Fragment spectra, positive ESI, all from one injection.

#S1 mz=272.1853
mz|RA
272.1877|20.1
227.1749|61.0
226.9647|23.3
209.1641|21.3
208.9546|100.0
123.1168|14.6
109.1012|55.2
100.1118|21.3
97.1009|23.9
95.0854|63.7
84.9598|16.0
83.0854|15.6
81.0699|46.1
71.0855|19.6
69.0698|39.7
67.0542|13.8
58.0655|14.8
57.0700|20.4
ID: C14H26NO4+; most likely C14H25NO4 as [M+H]+. No structure assigned. A better scan would help confirm this. Observed at 85 s.
Peak assignments: 272.1877 C14H26NO4+ precursor; 123.1168 C9H15+; 109.1012 C8H13+; 100.1118 C6H14N+; 97.1009 C7H13+; 95.0854 C7H11+; 83.0854 C6H11+; 81.0699 C6H9+; 71.0855 C5H11+; 69.0698 C5H9+; 67.0542 C5H7+; 58.0655 C3H8N+; 57.0700 C4H9+
Ranked candidates for C14H25NO4 [M+H]+: CC1(C)CC(OC(=O)CCCC(=O)O)CC(C)(C)N1, p=30%; COC(=O)CCC(=O)OC1CC(C)(C)NC(C)(C)C1, p=21%; CC(CC(=O)OC1CC(C)(C)NC(C)(C)C1)C(=O)O, p=6%; none of these, p=43%

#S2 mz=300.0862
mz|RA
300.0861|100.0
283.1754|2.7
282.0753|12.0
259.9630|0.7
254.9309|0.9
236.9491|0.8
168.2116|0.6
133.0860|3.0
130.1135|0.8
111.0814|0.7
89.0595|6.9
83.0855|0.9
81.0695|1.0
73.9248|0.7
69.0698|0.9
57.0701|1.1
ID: Tentative composition C16H14NO5+. Observed at 228 s.

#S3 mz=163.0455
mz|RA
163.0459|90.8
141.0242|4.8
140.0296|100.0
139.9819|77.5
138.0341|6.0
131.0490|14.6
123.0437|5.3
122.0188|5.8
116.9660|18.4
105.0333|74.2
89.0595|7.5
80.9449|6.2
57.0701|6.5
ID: Fragments with one fitting formula: 89.0595 C4H9O2+. Observed at 203 s.

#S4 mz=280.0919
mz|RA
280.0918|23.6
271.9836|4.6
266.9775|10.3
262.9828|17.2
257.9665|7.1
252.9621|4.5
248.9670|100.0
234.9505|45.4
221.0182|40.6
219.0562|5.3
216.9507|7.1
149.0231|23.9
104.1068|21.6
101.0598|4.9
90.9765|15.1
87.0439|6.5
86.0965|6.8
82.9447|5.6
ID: Tentative composition C8H20NNaO6P+. Some main peaks are unassigned, so the spectrum may be mixed. Observed at 23 s.

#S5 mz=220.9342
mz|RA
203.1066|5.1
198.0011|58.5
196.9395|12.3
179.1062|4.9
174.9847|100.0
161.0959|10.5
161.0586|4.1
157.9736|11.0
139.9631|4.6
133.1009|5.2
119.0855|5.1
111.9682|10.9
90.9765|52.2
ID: Reads as inorganic or metal-containing ion. Observed at 142 s.

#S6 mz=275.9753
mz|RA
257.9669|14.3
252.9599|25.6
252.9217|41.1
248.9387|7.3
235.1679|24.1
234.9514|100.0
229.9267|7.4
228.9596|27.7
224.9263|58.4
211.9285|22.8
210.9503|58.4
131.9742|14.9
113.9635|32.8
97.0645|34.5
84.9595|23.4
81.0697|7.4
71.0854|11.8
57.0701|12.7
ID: Reads as inorganic or metal-containing ion. Observed at 133 s.

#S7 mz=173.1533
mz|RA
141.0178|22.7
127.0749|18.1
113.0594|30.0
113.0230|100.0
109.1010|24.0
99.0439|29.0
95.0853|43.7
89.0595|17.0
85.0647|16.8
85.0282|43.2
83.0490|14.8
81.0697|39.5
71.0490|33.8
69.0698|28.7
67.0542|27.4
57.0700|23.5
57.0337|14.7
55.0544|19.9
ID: Ion formula C10H21O2+; adduct and structure open. Observed at 7 s.
Peak assignments: 109.1010 C8H13+ (loss of C2H8O2); 95.0853 C7H11+ (loss of C3H10O2); 85.0647 C5H9O+ (loss of C5H12O); 83.0490 C5H7O+ (loss of C5H14O); 81.0697 C6H9+ (loss of C4H12O2); 71.0490 C4H7O+; 69.0698 C5H9+; 67.0542 C5H7+; 57.0700 C4H9+; 57.0337 C3H5O+; 55.0544 C4H7+

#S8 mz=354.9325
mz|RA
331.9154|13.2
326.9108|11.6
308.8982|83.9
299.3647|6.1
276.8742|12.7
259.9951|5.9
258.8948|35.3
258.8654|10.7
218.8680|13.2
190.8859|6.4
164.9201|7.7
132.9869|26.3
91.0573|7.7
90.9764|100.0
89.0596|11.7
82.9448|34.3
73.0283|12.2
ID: Reads as inorganic or metal-containing ion. Observed at 19 s.

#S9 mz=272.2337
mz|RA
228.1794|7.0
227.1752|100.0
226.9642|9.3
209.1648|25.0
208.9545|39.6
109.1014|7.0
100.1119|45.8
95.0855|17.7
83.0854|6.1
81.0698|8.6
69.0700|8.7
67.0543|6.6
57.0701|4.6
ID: Mass differences fit C2H7N to 227.1752. Fragments with one fitting formula: 109.1014 C8H13+, 100.1119 C6H14N+, 95.0855 C7H11+, 83.0854 C6H11+, 81.0698 C6H9+, 69.0700 C5H9+, 67.0543 C5H7+. Observed at 152 s.

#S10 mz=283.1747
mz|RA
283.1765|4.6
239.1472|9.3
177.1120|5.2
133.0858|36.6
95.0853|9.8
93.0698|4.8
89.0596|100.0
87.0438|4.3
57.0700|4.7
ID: [M+H]+ of C12H26O7; probably Hexaethylene glycol, OCCOCCOCCOCCOCCOCCO or a near isomer. Class: Organooxygen compounds. Observed at 151 s.
Peak assignments: 283.1765 C12H27O7+ precursor; 177.1120 C8H17O4+; 133.0858 C6H13O3+; 95.0853 C7H11+; 93.0698 C7H9+; 89.0596 C4H9O2+; 87.0438 C4H7O2+; 57.0700 C4H9+
Ranked candidates for C12H26O7 [M+H]+: Hexaethylene glycol, OCCOCCOCCOCCOCCOCCO, p=43%; none of these, p=57%

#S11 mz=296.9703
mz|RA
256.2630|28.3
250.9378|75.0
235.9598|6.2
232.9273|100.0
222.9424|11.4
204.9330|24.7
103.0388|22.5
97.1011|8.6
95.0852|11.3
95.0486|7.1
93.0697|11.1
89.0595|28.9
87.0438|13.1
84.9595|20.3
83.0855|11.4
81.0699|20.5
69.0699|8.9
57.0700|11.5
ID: Fragments with one fitting formula: 95.0852 C7H11+, 95.0486 C6H7O+, 93.0697 C7H9+, 89.0595 C4H9O2+, 87.0438 C4H7O2+, 83.0855 C6H11+, 81.0699 C6H9+, 69.0699 C5H9+, 57.0700 C4H9+. Commonly read as 89.0595 (polyethylene glycol unit), though other structures fit. Observed at 72 s.

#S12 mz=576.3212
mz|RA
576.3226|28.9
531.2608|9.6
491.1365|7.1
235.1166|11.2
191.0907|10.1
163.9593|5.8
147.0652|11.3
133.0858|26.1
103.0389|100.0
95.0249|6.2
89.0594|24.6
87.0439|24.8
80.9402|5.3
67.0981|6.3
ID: C24H50NO14+; most likely C24H46O14 as [M+NH4]+. No structure assigned. Observed at 192 s.
Peak assignments: 576.3226 C24H50NO14+ precursor; 235.1166 C10H19O6+; 191.0907 C8H15O5+; 147.0652 C6H11O4+; 133.0858 C6H13O3+; 103.0389 C4H7O3+; 89.0594 C4H9O2+; 87.0439 C4H7O2+
Ranked candidates for C24H46O14 [M+NH4]+: COC(=O)CCOCCOCCOCCOCCOCCOCCOCCOCCOCCOCC(=O)O, p=27%; O=CCOCCOCCOCCOCCOCCOCCOCCOCCOCCOCCOCC(=O)O, p=14%; CC(=O)OCCOCCOCCOCCOCCOCCOCCOCCOCCOCCOCC(=O)O, p=14%; COC(=O)COCCOCCOCCOCCOCCOCCOCCOCCOCCOCC(=O)OC, p=4%; none of these, p=41%

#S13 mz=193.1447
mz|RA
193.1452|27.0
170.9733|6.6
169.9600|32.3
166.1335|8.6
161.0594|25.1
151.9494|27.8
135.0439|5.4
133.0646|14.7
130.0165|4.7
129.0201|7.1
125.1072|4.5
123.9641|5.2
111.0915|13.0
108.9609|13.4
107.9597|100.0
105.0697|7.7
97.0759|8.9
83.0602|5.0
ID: Tentative composition C10H17N4+. The call may need more than this one scan. Some main peaks are unassigned, so the spectrum may be mixed. Observed at 14 s.

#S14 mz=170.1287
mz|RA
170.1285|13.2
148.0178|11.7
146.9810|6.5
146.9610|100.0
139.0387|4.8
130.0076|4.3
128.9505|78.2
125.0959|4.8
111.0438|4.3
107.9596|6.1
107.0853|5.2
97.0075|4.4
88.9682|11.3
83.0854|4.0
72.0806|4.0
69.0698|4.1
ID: Ion formula C8H16N3O+; adduct and structure open. This ion alone may not settle the call. Some main peaks are unassigned, so the spectrum may be mixed. Observed at 14 s.

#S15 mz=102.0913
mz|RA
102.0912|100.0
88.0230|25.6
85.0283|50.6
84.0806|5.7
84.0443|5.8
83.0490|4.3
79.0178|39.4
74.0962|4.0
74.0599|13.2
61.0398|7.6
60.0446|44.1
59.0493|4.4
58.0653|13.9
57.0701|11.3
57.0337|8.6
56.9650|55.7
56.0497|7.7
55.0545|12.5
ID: Ion formula C5H12NO+; adduct and structure open. Observed at 113 s.

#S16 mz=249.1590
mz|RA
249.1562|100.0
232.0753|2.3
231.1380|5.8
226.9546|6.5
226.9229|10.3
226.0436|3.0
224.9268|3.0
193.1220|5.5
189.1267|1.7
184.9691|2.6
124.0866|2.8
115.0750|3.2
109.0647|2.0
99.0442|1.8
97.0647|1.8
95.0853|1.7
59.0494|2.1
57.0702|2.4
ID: Fragments with one fitting formula: 115.0750 C6H11O2+, 109.0647 C7H9O+, 99.0442 C5H7O2+, 97.0647 C6H9O+, 95.0853 C7H11+, 59.0494 C3H7O+, 57.0702 C4H9+. Observed at 138 s.

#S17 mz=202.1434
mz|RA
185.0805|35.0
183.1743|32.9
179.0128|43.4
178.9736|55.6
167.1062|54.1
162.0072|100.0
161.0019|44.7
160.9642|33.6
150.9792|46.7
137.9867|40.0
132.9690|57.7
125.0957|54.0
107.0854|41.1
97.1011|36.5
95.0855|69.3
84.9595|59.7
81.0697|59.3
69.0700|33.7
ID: Tentative composition C10H20NO3+. Observed at 43 s.
Peak assignments: 167.1062 C10H15O2+ (loss of H2O + NH3); 125.0957 C8H13O+ (loss of C2H7NO2); 107.0854 C8H11+ (loss of C2H9NO3); 97.1011 C7H13+; 95.0855 C7H11+; 81.0697 C6H9+; 69.0700 C5H9+

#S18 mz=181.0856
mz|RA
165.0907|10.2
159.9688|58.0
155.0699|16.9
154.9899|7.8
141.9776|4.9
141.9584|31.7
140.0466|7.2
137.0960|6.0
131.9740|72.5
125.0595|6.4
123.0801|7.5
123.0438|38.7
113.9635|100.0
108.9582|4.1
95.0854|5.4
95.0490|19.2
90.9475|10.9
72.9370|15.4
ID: Ion formula C10H13O3+; adduct and structure open. Some main peaks are unassigned, so the spectrum may be mixed. Observed at 132 s.

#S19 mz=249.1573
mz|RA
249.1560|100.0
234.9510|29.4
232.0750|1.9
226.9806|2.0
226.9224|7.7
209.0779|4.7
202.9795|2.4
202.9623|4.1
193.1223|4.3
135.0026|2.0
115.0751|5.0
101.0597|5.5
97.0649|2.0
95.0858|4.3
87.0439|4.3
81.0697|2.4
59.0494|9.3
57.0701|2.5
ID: Tentative composition C12H22N2NaO2+. This ion alone may not settle the call. Observed at 23 s.

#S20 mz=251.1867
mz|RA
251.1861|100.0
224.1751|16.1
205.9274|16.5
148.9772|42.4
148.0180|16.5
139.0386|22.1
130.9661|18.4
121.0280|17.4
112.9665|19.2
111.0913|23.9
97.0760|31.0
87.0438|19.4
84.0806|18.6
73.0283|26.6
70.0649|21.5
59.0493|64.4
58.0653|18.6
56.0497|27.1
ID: Mass differences fit HCN to 224.1751. Fragments with one fitting formula: 111.0913 C6H11N2+, 97.0760 C5H9N2+, 84.0806 C5H10N+, 70.0649 C4H8N+, 59.0493 C3H7O+, 58.0653 C3H8N+, 56.0497 C3H6N+. Commonly read as 84.0806 (lysine or pipecolate immonium), 70.0649 (proline immonium), though other structures fit. Observed at 14 s.

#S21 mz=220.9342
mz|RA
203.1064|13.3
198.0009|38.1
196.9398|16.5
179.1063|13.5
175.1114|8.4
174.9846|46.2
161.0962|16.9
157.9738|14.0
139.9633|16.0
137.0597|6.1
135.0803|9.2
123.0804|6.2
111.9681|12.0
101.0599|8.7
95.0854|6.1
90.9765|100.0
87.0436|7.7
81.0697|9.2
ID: Unknown. Observed at 82 s.

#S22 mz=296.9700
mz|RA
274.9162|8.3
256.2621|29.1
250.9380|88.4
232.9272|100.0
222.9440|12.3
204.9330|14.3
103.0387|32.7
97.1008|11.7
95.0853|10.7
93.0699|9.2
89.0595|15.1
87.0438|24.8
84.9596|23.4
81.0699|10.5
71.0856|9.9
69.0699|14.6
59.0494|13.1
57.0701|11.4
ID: Fragments with one fitting formula: 95.0853 C7H11+, 93.0699 C7H9+, 89.0595 C4H9O2+, 87.0438 C4H7O2+, 81.0699 C6H9+, 71.0856 C5H11+, 69.0699 C5H9+, 59.0494 C3H7O+, 57.0701 C4H9+. Commonly read as 89.0595 (polyethylene glycol unit), though other structures fit. Observed at 101 s.

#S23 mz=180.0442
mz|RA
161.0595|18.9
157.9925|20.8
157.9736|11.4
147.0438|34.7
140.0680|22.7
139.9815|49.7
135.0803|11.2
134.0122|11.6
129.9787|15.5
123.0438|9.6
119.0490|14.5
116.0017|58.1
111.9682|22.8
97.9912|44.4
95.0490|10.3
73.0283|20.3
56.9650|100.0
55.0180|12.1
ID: Fragments with one fitting formula: 73.0283 C3H5O2+, 55.0180 C3H3O+. Observed at 68 s.

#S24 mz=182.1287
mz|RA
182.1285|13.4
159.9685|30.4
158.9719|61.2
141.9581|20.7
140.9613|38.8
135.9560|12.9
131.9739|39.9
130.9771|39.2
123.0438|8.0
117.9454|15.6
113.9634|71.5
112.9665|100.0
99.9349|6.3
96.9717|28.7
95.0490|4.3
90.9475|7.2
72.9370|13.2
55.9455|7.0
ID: Tentative composition C9H16N3O+. The call may need more than this one scan. Some main peaks are unassigned, so the spectrum may be mixed. Observed at 13 s.

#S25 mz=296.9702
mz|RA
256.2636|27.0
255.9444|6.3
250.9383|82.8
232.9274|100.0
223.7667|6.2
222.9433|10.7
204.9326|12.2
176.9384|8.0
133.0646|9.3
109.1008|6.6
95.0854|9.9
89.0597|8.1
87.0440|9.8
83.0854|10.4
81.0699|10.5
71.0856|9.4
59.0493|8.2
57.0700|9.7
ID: Fragments with one fitting formula: 95.0854 C7H11+, 89.0597 C4H9O2+, 87.0440 C4H7O2+, 83.0854 C6H11+, 81.0699 C6H9+, 71.0856 C5H11+, 59.0493 C3H7O+, 57.0700 C4H9+. Observed at 41 s.

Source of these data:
Instrument: Q Exactive
This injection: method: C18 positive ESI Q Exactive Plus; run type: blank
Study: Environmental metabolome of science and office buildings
Keywords: built environment
MassIVE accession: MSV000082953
